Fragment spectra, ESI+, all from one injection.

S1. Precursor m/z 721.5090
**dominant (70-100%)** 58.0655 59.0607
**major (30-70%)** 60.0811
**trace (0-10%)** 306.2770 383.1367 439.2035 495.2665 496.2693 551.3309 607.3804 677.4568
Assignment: Low-mass fragments fit 60.0811 C3H10N+, 59.0607 C2H7N2+, 58.0655 C3H8N+. No confident formula. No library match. Elutes at 11.5 min.

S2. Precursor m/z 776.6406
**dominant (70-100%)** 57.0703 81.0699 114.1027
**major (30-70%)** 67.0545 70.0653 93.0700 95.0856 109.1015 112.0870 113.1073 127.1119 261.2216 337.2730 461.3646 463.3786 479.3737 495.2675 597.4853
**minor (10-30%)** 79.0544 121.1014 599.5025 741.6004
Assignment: Low-mass fragments fit 127.1119 C8H15O+, 121.1014 C9H13+, 114.1027 C5H12N3+, 113.1073 C6H13N2+, 112.0870 C5H10N3+, 109.1015 C8H13+, 95.0856 C7H11+, 93.0700 C7H9+, 81.0699 C6H9+, 79.0544 C6H7+, 70.0653 C4H8N+, 67.0545 C5H7+, 57.0703 C4H9+. No confident formula. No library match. Elutes at 11.5 min.

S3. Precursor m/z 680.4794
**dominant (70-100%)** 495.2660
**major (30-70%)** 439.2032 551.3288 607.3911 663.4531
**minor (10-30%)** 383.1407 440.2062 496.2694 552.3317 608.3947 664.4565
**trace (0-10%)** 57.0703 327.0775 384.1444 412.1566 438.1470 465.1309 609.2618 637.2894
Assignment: [M+NH4]+ of C42H63O4P, probably Tris(2,4-di-tert-butylphenyl)phosphate, CC(C)(C)c1ccc(OP(=O)(Oc2ccc(C(C)(C)C)cc2C(C)(C)C)Oc2ccc(C(C)(C)C)cc2C(C)(C)C)c(C(C)(C)C)c1. Class: Organic phosphoric acids and derivatives. Confidence 0.86. Elutes at 11.5 min.
Peak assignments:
57.0703 C4H9+ (*C(C)(C)C)
327.0775 C18H16O4P+
383.1407 C22H24O4P+
439.2032 C26H32O4P+
495.2660 C30H40O4P+ (loss of C12H27N)
551.3288 C34H48O4P+ (loss of C8H19N)
607.3911 C38H56O4P+ (loss of C4H11N)
663.4531 C42H64O4P+ (loss of NH3)
Possible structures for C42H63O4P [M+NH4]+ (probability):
Tris(2,4-di-tert-butylphenyl)phosphate, CC(C)(C)c1ccc(OP(=O)(Oc2ccc(C(C)(C)C)cc2C(C)(C)C)Oc2ccc(C(C)(C)C)cc2C(C)(C)C)c(C(C)(C)C)c1 0.86
something else 0.14

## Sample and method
Species: Alternaria
Instrument: Q Exactive
Study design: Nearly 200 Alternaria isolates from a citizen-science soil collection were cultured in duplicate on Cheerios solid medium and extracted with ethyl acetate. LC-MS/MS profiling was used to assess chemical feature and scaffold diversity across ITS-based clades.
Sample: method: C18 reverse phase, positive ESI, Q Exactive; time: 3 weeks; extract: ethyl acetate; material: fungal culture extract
Study: Chemical and Genetic Fungal Diversity
MassIVE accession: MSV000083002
